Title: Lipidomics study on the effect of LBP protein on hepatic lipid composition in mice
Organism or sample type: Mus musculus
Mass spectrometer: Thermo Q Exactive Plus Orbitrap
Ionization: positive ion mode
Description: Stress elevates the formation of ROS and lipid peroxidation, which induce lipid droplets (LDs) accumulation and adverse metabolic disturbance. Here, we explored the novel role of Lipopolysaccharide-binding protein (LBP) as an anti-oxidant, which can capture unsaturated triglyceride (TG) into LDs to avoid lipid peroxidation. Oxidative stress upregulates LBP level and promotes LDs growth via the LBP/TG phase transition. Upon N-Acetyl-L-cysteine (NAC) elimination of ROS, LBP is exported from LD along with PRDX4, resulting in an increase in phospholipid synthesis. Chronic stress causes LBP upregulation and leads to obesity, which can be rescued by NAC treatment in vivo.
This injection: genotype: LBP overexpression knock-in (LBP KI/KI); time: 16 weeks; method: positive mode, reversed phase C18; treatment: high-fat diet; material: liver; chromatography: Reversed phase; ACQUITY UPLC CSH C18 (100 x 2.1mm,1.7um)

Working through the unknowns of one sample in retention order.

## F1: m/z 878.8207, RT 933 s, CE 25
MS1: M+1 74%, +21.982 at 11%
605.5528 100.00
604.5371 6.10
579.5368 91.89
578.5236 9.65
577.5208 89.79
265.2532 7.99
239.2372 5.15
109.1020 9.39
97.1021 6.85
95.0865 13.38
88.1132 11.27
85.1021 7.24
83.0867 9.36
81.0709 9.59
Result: The ion is C55H108NO6+.

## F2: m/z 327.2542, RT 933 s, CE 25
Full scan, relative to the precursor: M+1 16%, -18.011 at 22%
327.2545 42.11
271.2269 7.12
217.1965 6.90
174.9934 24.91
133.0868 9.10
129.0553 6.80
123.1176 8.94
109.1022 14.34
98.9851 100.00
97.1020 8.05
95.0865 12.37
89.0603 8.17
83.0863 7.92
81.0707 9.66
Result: The ion is C19H35O4+. A better scan would help confirm this. Some main peaks are unassigned, so the spectrum may be mixed.

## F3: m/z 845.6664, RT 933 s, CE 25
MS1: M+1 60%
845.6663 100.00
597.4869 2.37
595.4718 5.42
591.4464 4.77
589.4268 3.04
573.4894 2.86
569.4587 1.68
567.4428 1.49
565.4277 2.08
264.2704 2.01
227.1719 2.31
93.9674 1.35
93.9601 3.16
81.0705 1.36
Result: Ion formula probably C53H90NaO6+.
Fragment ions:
845.6663 C53H90NaO6+ precursor
591.4464 C39H59O4+
589.4268 C37H58NaO4+
573.4894 C35H66NaO4+
569.4587 C35H62NaO4+
567.4428 C35H60NaO4+
81.0705 C6H9+

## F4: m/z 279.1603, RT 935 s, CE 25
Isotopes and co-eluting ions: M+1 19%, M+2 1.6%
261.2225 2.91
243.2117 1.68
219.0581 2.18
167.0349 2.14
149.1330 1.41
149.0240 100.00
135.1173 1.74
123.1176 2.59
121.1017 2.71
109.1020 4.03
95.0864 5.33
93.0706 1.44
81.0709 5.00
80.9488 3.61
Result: Ion C16H23O4+, likely [M+H]+ of C16H22O4; structure open. Likely class: Benzene and substituted derivatives.
Chance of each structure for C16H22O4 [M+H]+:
Dibutyl phthalate, CCCCOC(=O)c1ccccc1C(=O)OCCCC, p=0.30
Diisobutyl phthalate, CC(C)COC(=O)c1ccccc1C(=O)OCC(C)C, p=0.08
other, p=0.62
Fragment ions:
149.0240 C8H5O3+ loss of C8H18O
109.1020 C8H13+ loss of C8H10O4
95.0864 C7H11+ loss of C9H12O4
81.0709 C6H9+ loss of C10H14O4

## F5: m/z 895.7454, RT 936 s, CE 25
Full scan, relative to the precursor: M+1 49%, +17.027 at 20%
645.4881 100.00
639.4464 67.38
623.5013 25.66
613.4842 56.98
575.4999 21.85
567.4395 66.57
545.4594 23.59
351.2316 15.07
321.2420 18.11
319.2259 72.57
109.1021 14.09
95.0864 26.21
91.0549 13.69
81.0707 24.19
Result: Small ions: 109.1021 C8H13+, 95.0864 C7H11+, 91.0549 C7H7+, 81.0707 C6H9+.

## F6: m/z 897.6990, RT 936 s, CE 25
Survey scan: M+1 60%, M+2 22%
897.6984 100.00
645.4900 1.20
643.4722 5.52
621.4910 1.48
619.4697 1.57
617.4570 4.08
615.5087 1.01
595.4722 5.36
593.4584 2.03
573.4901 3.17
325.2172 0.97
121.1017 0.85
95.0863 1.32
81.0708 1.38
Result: The ion is C57H94NaO6+.
Fragment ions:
897.6984 C57H94NaO6+ precursor
645.4900 C41H66NaO4+
617.4570 C39H62NaO4+
593.4584 C37H62NaO4+
573.4901 C35H66NaO4+
325.2172 C20H30NaO2+
95.0863 C7H11+
81.0708 C6H9+

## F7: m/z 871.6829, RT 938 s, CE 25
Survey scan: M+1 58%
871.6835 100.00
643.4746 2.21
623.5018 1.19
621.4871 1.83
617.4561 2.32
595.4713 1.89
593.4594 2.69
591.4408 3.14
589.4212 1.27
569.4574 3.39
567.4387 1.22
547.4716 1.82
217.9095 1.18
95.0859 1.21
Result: Ion C55H92NaO6+, likely [M+Na]+ of C55H92O6; structure open.

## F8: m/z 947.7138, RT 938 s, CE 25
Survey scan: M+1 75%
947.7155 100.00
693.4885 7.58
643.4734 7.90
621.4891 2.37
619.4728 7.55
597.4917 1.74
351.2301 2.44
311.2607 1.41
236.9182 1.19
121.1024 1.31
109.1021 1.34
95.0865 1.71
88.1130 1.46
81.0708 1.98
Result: Ion formula probably C61H96NaO6+.
Fragment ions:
947.7155 C61H96NaO6+ precursor
693.4885 C45H66NaO4+
643.4734 C41H64NaO4+
621.4891 C39H66NaO4+
619.4728 C39H64NaO4+
311.2607 C19H35O3+
109.1021 C8H13+
95.0865 C7H11+
81.0708 C6H9+

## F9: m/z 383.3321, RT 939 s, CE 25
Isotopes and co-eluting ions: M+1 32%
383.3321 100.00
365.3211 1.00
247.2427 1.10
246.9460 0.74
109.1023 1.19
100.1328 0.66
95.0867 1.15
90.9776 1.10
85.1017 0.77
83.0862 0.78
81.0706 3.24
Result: Ion C27H43O+, likely [M+H]+ of C27H42O; structure open.
Chance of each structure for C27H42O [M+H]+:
3,5-cholestadien-7-one, CC(C)CCCC(C)C1CCC2C3C(=O)C=C4C=CCCC4(C)C3CCC12C, p=0.15
CC(C)CCCC(C)C1CCC2C3C(C=O)=C4C=CCCC4(C)C3CCC12C, p=0.09
CC(C)CCCC(C)C1CCC2C3C=CC4=CC(O)C=CC4(C)C3CCC12C, p=0.08
CC(C)CCCC(C)C1CCC2C3CC(=O)C4=CC=CCC4(C)C3CCC12C, p=0.04
CC(C)CCCC(C)C1CCC2C3CC=C4C(=O)C=CCC4(C)C3CCC12C, p=0.03
other, p=0.61
Fragment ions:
383.3321 C27H43O+ precursor
109.1023 C8H13+
95.0867 C7H11+
85.1017 C6H13+
83.0862 C6H11+
81.0706 C6H9+

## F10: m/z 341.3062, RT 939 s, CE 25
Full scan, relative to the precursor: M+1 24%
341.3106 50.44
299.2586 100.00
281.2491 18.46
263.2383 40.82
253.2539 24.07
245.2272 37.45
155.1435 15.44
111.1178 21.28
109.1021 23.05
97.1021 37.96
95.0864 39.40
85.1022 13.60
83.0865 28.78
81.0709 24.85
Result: Small ions: 111.1178 C8H15+, 109.1021 C8H13+, 97.1021 C7H13+, 95.0864 C7H11+, 85.1022 C6H13+, 83.0865 C6H11+, 81.0709 C6H9+.

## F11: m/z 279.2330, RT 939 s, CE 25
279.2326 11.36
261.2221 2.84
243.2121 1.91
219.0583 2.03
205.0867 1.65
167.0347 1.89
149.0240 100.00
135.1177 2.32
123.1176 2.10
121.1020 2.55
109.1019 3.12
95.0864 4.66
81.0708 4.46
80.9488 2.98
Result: The ion is C18H31O2+. Some main peaks are unassigned, so the spectrum may be mixed. The spectrum may be mixed.

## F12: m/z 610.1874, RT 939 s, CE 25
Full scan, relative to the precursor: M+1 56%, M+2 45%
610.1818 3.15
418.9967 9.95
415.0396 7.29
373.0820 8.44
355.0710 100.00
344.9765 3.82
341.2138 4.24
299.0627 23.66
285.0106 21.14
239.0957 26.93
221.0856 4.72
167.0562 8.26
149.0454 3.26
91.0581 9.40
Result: Likely siloxane background ion.

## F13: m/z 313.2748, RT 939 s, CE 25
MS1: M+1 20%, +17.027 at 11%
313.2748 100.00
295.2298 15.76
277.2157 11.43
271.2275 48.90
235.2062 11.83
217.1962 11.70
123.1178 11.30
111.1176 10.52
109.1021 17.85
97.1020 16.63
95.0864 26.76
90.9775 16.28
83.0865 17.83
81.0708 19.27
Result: The ion is C19H37O3+. May be an in-source fragment.
Fragment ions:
313.2748 C19H37O3+ precursor
217.1962 C16H25+ loss of C3H12O3
123.1178 C9H15+ loss of C10H22O3
111.1176 C8H15+
109.1021 C8H13+
97.1020 C7H13+
95.0864 C7H11+
83.0865 C6H11+
81.0708 C6H9+

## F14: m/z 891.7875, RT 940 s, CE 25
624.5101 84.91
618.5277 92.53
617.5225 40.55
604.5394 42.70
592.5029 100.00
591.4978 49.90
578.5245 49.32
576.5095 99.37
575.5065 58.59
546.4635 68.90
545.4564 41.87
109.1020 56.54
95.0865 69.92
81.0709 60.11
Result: The ion is C55H104NO7+. What was isolated is the M+1 isotope of that ion. The spectrum may be mixed.

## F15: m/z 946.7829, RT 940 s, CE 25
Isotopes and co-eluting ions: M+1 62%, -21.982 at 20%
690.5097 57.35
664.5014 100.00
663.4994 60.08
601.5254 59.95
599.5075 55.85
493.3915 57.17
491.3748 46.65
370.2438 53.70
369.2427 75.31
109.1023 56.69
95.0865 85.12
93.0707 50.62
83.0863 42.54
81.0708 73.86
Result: Ion formula probably C61H102NO6+. Likely class: Glycerolipids. What was isolated is the M+2 isotope of that ion.

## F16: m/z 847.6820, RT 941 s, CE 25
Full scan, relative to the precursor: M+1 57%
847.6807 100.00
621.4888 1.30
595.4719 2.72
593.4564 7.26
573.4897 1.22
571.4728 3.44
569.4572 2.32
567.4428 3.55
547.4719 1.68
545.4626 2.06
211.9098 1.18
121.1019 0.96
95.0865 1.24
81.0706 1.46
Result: The ion is C53H92NaO6+.
Fragment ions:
847.6807 C53H92NaO6+ precursor
621.4888 C39H66NaO4+
573.4897 C35H66NaO4+
571.4728 C35H64NaO4+
569.4572 C35H62NaO4+
567.4428 C35H60NaO4+
545.4626 C35H61O4+
95.0865 C7H11+
81.0706 C6H9+

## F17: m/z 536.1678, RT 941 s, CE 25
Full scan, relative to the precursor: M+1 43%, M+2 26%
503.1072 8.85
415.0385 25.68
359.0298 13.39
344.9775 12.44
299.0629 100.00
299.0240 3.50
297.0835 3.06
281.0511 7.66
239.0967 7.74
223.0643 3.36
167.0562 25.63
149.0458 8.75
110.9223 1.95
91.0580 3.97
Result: Likely siloxane background ion.

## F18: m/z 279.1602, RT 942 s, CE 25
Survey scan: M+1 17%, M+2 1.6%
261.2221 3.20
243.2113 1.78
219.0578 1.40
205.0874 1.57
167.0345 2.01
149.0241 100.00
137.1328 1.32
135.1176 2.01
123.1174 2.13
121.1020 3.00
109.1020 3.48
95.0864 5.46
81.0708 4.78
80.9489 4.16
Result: Ion C16H23O4+, likely [M+H]+ of C16H22O4; structure open. Likely class: Benzene and substituted derivatives.
Chance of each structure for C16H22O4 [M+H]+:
Dibutyl phthalate, CCCCOC(=O)c1ccccc1C(=O)OCCCC, p=0.30
Diisobutyl phthalate, CC(C)COC(=O)c1ccccc1C(=O)OCC(C)C, p=0.08
other, p=0.62
Fragment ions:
149.0241 C8H5O3+ loss of C8H18O
95.0864 C7H11+ loss of C9H12O4
81.0708 C6H9+ loss of C10H14O4

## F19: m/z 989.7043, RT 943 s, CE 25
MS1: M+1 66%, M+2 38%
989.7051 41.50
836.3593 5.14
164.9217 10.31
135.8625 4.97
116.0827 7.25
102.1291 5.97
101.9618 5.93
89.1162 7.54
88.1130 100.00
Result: Ion formula probably C63H98KO6+. Another ion of the same compound would help confirm this. Some main peaks are unassigned, so the spectrum may be mixed.

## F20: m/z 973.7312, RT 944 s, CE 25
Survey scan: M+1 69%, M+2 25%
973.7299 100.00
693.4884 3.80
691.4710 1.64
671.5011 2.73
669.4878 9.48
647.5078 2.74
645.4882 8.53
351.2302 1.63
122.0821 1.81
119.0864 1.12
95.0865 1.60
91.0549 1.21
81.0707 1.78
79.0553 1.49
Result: The ion is C63H98NaO6+.
Fragment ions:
973.7299 C63H98NaO6+ precursor
693.4884 C45H66NaO4+
645.4882 C41H66NaO4+
119.0864 C9H11+
95.0865 C7H11+
91.0549 C7H7+
81.0707 C6H9+
79.0553 C6H7+

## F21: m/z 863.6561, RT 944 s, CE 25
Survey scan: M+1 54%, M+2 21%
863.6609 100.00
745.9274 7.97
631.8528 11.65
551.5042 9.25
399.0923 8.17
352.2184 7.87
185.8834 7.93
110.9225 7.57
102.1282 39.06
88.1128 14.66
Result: The ion is C53H92KO6+. Another ion of the same compound would help confirm this.

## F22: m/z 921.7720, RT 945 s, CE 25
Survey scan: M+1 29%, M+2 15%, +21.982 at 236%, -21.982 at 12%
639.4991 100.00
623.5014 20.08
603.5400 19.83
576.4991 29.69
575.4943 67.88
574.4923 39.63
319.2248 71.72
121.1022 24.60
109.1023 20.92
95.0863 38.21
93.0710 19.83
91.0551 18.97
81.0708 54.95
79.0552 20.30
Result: Small ions: 109.1023 C8H13+, 95.0863 C7H11+, 93.0710 C7H9+, 91.0551 C7H7+, 81.0708 C6H9+, 79.0552 C6H7+. Possible markers: 91.0551 (benzyl or tropylium).

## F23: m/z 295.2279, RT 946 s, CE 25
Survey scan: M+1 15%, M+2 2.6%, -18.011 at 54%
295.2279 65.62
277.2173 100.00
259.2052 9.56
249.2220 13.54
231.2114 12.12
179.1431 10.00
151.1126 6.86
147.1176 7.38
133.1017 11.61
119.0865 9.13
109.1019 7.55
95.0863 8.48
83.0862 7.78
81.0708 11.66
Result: The ion is C18H31O3+.

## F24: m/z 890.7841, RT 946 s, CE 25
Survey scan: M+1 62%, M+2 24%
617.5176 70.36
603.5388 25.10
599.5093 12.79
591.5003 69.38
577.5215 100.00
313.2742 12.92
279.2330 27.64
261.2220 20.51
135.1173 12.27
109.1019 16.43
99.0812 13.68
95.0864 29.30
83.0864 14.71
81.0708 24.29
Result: The ion is C55H104NO7+.
Fragment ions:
617.5176 C39H69O5+
603.5388 C39H71O4+
135.1173 C10H15+
109.1019 C8H13+
99.0812 C6H11O+
95.0864 C7H11+
83.0864 C6H11+
81.0708 C6H9+

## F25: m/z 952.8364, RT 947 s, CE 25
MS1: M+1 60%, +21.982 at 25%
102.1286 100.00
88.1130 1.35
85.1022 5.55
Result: Ion formula probably C61H110NO6+.
Fragment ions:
85.1022 C6H13+

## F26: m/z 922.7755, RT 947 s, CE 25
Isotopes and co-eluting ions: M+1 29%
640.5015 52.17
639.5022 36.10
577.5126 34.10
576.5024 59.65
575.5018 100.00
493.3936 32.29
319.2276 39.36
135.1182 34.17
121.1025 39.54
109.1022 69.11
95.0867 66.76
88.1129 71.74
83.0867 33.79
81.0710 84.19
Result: Small ions: 135.1182 C10H15+, 109.1022 C8H13+, 95.0867 C7H11+, 88.1129 C5H14N+, 83.0867 C6H11+, 81.0710 C6H9+.

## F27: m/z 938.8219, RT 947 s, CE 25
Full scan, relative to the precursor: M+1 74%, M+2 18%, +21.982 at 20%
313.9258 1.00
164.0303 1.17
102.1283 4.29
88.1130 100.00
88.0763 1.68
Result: Ion formula probably C60H108NO6+.

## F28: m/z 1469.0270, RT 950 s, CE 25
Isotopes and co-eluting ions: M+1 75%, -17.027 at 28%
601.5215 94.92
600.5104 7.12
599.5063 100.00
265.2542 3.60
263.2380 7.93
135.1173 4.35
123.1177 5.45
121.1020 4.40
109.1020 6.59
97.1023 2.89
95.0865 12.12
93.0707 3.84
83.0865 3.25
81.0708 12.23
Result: The ion is C81H148NO17P2+. Some main peaks are unassigned, so the spectrum may be mixed.

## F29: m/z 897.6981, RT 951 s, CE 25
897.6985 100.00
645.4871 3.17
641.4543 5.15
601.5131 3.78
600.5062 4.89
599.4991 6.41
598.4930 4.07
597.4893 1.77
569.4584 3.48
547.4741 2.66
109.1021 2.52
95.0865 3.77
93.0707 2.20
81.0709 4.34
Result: The ion is C57H94NaO6+. Another ion of the same compound would help confirm this. The spectrum may be mixed.
Fragment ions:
897.6985 C57H94NaO6+ precursor
597.4893 C37H66NaO4+
569.4584 C35H62NaO4+
547.4741 C33H64NaO4+
109.1021 C8H13+
95.0865 C7H11+
93.0707 C7H9+
81.0709 C6H9+
